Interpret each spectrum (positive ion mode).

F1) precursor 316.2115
316.2112	26 [C16H30NO5+ (precursor)]
123.1167	22 [C9H15+ (C7H15NO5 lost)]
102.0913	100 [C5H12NO+]
62.0602	3
ID: Ion C16H30NO5+, likely [M+H]+ of C16H29NO5; structure open. Observed at 2.1 min.

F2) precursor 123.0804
123.0803	100 [C8H11O+ (precursor)]
118.0350	5
112.9938	2
108.0568	2
105.0701	2
100.0243	22
99.0029	3
97.0075	13
96.0522	3
95.0855	44 [C7H11+ (CO lost)]
95.0491	63 [C6H7O+ (C2H4 lost)]
93.0698	13 [C7H9+ (CH2O lost)]
93.0063	2
88.0232	4
83.0605	3
82.0138	4
81.0701	30 [C6H9+ (C2H2O lost)]
81.0335	4 [C5H5O+ (C3H6 lost)]
80.0495	2
79.0546	18 [C6H7+ (C2H4O lost)]
79.0179	14 [C5H3O+ (C3H8 lost)]
78.9971	2
67.0546	34 [C5H7+ (C3H4O lost)]
66.0840	2
56.9653	4
55.0548	3 [C4H7+ (C4H4O lost)]
55.0182	3 [C3H3O+ (C5H8 lost)]
53.0390	4 [C4H5+ (C4H6O lost)]
ID: Ion C8H11O+, likely [M+H]+ of C8H10O; structure open. Observed at 2.1 min.

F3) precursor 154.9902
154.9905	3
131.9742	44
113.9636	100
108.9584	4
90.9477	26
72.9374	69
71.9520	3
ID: Likely inorganic or metal-containing ion. Observed at 2.1 min.

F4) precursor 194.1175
194.1175	100 [C11H16NO2+ (precursor)]
167.0702	2
161.0599	4
149.0600	2
136.0473	1
135.0440	69 [C8H7O2+ (C3H9N lost)]
133.0648	5 [C9H9O+ (C2H7NO lost)]
111.9683	2
107.0493	4 [C7H7O+ (C4H9NO lost)]
105.0700	6 [C8H9+ (C3H7NO2 lost)]
71.9520	4
58.0655	20 [C3H8N+ (C8H8O2 lost)]
ID: Tentatively (4-carboxyphenyl)methyl-trimethylazanium, C[N+](C)(C)Cc1ccc(C(=O)O)cc1 or a related isomer (C11H16NO2, [M]+). Observed at 2.1 min.
Ranked candidates for C11H16NO2 [M]+: (4-carboxyphenyl)methyl-trimethylazanium, C[N+](C)(C)Cc1ccc(C(=O)O)cc1 49%; (3-carboxyphenyl)methyl-trimethylazanium, C[N+](C)(C)Cc1cccc(C(=O)O)c1 6%; something else 45%

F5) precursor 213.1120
213.1118	5 [C11H17O4+ (precursor)]
195.1009	15 [C11H15O3+ (H2O lost)]
167.0703	100 [C9H11O3+ (C2H6O lost)]
163.0753	35 [C10H11O2+ (CH6O2 lost)]
151.0388	7 [C8H7O3+ (C3H10O lost)]
149.9400	4
141.0007	4
139.0392	3
135.0804	22 [C9H11O+ (C2H6O3 lost)]
125.0600	6 [C7H9O2+ (C4H8O2 lost)]
111.8576	3
107.0491	44 [C7H7O+ (C4H10O3 lost)]
103.0540	4
91.0539	4
88.0757	8
71.0177	3
ID: [M+H]+ of C11H16O4; best candidate, uncertain: 4-(3-hydroxypropyl)-2,6-dimethoxyphenol, COc1cc(CCCO)cc(OC)c1O. Observed at 2.1 min.
Ranked candidates for C11H16O4 [M+H]+: 4-(3-hydroxypropyl)-2,6-dimethoxyphenol, COc1cc(CCCO)cc(OC)c1O 67%; something else 33%

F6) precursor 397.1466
397.1466	100 [C17H26NaO9+ (precursor)]
367.1355	1 [C16H24NaO8+ (CH2O lost)]
235.0939	15 [C11H16NaO4+ (C6H10O5 lost)]
234.0862	16 [C11H15NaO4+•]
219.0627	1 [C10H12NaO4+ (C7H14O5 lost)]
185.0421	5 [C6H10NaO5+]
ID: Tentatively Dihydrosyringin, COc1cc(CCCO)cc(OC)c1OC1OC(CO)C(O)C(O)C1O or a related isomer (C17H26O9, [M+Na]+). Likely class: Organooxygen compounds. Observed at 2.2 min.
Ranked candidates for C17H26O9 [M+Na]+: Dihydrosyringin, COc1cc(CCCO)cc(OC)c1OC1OC(CO)C(O)C(O)C1O 54%; something else 46%

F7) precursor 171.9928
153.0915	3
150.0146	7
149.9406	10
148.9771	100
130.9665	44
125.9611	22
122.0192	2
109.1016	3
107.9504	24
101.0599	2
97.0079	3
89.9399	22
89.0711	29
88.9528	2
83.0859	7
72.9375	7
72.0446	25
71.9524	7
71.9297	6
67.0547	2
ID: Likely inorganic or metal-containing ion. Observed at 2.2 min.

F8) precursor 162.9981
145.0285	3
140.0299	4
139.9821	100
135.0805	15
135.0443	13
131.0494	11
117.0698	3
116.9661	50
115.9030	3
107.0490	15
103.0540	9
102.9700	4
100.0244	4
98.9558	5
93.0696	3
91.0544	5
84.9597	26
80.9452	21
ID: Likely inorganic or metal-containing ion. Observed at 2.2 min.

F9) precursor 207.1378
207.1377	72 [C13H19O2+ (precursor)]
189.1271	19 [C13H17O+ (H2O lost)]
189.0906	7
174.1029	4
165.1269	4 [C11H17O+ (C2H2O lost)]
161.1307	3
161.0962	14 [C11H13O+ (C2H6O lost)]
161.0596	20
151.0757	4 [C9H11O2+ (C4H8 lost)]
149.0958	23 [C10H13O+ (C3H6O lost)]
149.0598	16 [C9H9O2+ (C4H10 lost)]
147.1165	13 [C11H15+ (C2H4O2 lost)]
147.0801	21 [C10H11O+ (C3H8O lost)]
145.1008	5 [C11H13+ (C2H6O2 lost)]
143.9968	17
125.9860	4
125.0597	13 [C7H9O2+ (C6H10 lost)]
123.1168	100 [C9H15+ (C4H4O2 lost)]
121.1010	8 [C9H13+ (C4H6O2 lost)]
119.0856	12 [C9H11+ (C4H8O2 lost)]
109.1011	20 [C8H13+ (C5H6O2 lost)]
105.0697	5 [C8H9+ (C5H10O2 lost)]
105.0371	3
102.9701	6
97.0651	4
91.0541	4
85.0285	93 [C4H5O2+ (C9H14 lost)]
84.9597	66
81.0700	7 [C6H9+ (C7H10O2 lost)]
ID: Ion C13H19O2+, likely [M+H]+ of C13H18O2; structure open. Observed at 2.3 min.

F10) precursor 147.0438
147.0440	92 [C9H7O2+ (precursor)]
130.0286	18
129.0698	11
128.9507	18
124.0149	14
123.9644	8
123.0222	2
122.0191	3
120.0524	2
120.0237	6
119.0853	13
119.0491	100 [C8H7O+ (CO lost)]
105.0697	11
97.0076	9
91.0542	59 [C7H7+ (C2O2 lost)]
88.9682	3
88.9527	3
69.0337	8
55.9347	3
ID: Ion formula C9H7O2+; adduct and structure open. This scan alone may not settle the call. Observed at 2.4 min.

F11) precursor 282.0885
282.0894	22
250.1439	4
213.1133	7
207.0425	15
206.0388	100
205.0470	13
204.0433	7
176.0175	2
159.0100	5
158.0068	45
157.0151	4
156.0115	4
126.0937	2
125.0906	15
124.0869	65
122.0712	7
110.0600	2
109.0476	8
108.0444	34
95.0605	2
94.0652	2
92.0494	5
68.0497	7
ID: Low-mass fragments fit 124.0869 C6H10N3+, 108.0444 C6H6NO+, 92.0494 C6H6N+, 68.0497 C4H6N+. Formula: undetermined. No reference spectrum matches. Observed at 2.4 min.

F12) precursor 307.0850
307.0852	100 [C13H15N4O3S+ (precursor)]
261.0644	6
243.0532	7
241.1081	16 [C13H13N4O+ (H2O2S lost)]
204.0435	40 [C6H10N3O3S+ (C7H5N lost)]
184.0062	18 [C7H6NO3S+ (*S(=O)(=O)c1ccc(NC=O)cc1)]
159.0064	1
151.0577	1
148.0503	7 [C7H6N3O+ (C6H9NO2S lost)]
138.0550	2 [C7H8NO2+ (C6H7N3OS lost)]
136.0394	10 [C7H6NO2+ (C6H9N3OS lost)]
125.0705	1
124.0869	35 [C6H10N3+ (*Nc1nc(C)cc(C)n1)]
123.0790	12 [C6H9N3+•]
122.0710	3 [C6H8N3+ (*Nc1nc(C)cc(C)n1)]
120.0444	7 [C7H6NO+ (*c1ccc(NC=O)cc1)]
108.0446	2 [C6H6NO+ (C7H9N3O2S lost)]
93.0335	5 [C6H5O+]
65.0389	2 [C5H5+]
ID: [M+H]+ of C13H14N4O3S, probably Cc1cc(C)nc(NS(=O)(=O)c2ccc(NC=O)cc2)n1. Observed at 2.4 min.
Ranked candidates for C13H14N4O3S [M+H]+: Cc1cc(C)nc(NS(=O)(=O)c2ccc(NC=O)cc2)n1 73%; something else 27%

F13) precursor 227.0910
227.0919	14 [C11H15O5+ (precursor)]
210.0830	2
209.0808	30 [C11H13O4+ (H2O lost)]
182.0523	2
181.0844	3
181.0494	100 [C9H9O4+ (C2H6O lost)]
167.0700	11 [C9H11O3+ (C2H4O2 lost)]
155.0701	68 [C8H11O3+ (*c1cc(OC)c(O)c(OC)c1)]
140.0468	45 [C7H8O3+•]
123.0439	10 [C7H7O2+ (C4H8O3 lost)]
95.0490	2
79.0539	2
73.0286	38 [C3H5O2+ (C8H10O3 lost)]
67.0546	2
ID: [M+H]+ of C11H14O5, probably COc1cc(C(=O)CCO)cc(OC)c1O. Observed at 2.4 min.
Ranked candidates for C11H14O5 [M+H]+: COc1cc(C(=O)CCO)cc(OC)c1O 73%; something else 27%

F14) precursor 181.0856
181.0864	100 [C10H13O3+ (precursor)]
166.1861	4
163.0751	31 [C10H11O2+ (H2O lost)]
153.0910	58 [C9H13O2+ (CO lost)]
149.0599	44 [C9H9O2+ (CH4O lost)]
145.1011	4
140.9517	8
140.0682	43
139.9814	18
139.0755	6 [C8H11O2+ (C2H2O lost)]
139.0388	11 [C7H7O3+ (C3H6 lost)]
135.0803	89 [C9H11O+ (CH2O2 lost)]
134.9963	5
125.0597	11 [C7H9O2+ (C3H4O lost)]
121.0648	11 [C8H9O+ (C2H4O2 lost)]
117.0697	22 [C9H9+ (CH2O2 + H2O lost)]
116.9857	6
116.9718	21
116.0010	8
111.0438	21 [C6H7O2+ (C4H6O lost)]
107.0854	22 [C8H11+ (C2H2O3 lost)]
107.0494	12 [C7H7O+ (C3H6O2 lost)]
97.9913	10
95.0487	5 [C6H7O+ (C4H6O2 lost)]
93.0697	50 [C7H9+ (C3H4O3 lost)]
91.0541	21 [C7H7+ (C3H6O3 lost)]
83.0490	6 [C5H7O+ (C5H6O2 lost)]
81.0699	4 [C6H9+ (C4H4O3 lost)]
81.0338	5 [C5H5O+ (C5H8O2 lost)]
79.0542	23 [C6H7+ (C4H6O3 lost)]
72.9626	4
65.0390	6 [C5H5+ (C5H8O3 lost)]
56.9652	51
55.0183	5 [C3H3O+ (C7H10O2 lost)]
ID: Ion formula C10H13O3+; adduct and structure open. This scan alone may not settle the call. Observed at 2.4 min.

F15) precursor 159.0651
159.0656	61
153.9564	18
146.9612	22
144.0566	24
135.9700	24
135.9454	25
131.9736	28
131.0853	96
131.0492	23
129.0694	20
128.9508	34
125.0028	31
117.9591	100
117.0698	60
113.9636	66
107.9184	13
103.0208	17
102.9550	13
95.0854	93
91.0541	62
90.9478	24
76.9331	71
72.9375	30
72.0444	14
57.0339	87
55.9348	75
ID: Best ion formula, uncertain: C7H11O4+. This scan alone may not settle the call. Observed at 2.5 min.

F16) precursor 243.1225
243.1211	32 [C12H19O5+ (precursor)]
225.1108	12
224.1076	9
215.0704	47
197.0116	9
187.0970	11 [C9H15O4+ (C3H4O lost)]
181.0494	15 [C9H9O4+ (C3H10O lost)]
169.0864	11 [C9H13O3+ (C3H6O2 lost)]
155.0701	16 [C8H11O3+ (C4H8O2 lost)]
151.0749	25 [C9H11O2+ (C3H8O3 lost)]
149.0230	45
140.0465	15 [C7H8O3+•]
133.0648	8 [C9H9O+ (C3H10O4 lost)]
123.0803	100 [C8H11O+ (C4H8O4 lost)]
105.0700	9 [C8H9+ (C4H10O5 lost)]
95.0855	28 [C7H11+ (C5H8O5 lost)]
81.0699	30 [C6H9+ (C6H10O5 lost)]
ID: Best ion formula, uncertain: C12H19O5+. Observed at 2.5 min.
Ranked candidates for C12H18O5 [M+H]+: COC(=O)C1C2(C)CCC(O2)C1(C)C(=O)OC 13%; CC(=O)OCC1(COC(C)=O)CCC2OC2C1 5%; COC(=O)C1C=C(O)CC(C(=O)OC)C1(C)C 4%; something else 78%

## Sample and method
Source given for the study: C57BL/6N
MS platform: Q Exactive
Run details: latitude and longitude as deposited: 42.06 N, 87.67 W; time: surgery; method: C18 reverse phase, positive mode, Q Exactive; extract: methanol-water (1:1); material: rodent bedding
Data set: ONR Primary - Stool
